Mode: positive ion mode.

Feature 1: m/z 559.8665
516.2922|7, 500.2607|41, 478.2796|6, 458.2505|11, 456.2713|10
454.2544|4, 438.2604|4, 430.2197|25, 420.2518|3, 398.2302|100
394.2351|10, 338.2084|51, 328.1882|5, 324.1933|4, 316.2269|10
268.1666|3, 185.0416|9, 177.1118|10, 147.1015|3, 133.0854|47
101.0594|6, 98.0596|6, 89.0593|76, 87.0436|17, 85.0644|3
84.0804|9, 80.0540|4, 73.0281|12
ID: Fragments with one fitting formula: 89.0593 C4H9O2+, 87.0436 C4H7O2+, 73.0281 C3H5O2+. Possible markers: 89.0593 (polyethylene glycol unit). Formula: undetermined. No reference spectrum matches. RT = 6.9 min

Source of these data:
Organism: Burkholderia
MS platform: Orbitrap ID-X
Method: Orbitrap ID-X LC-MS/MS
Medium: M9
Extract: XAD resin
Data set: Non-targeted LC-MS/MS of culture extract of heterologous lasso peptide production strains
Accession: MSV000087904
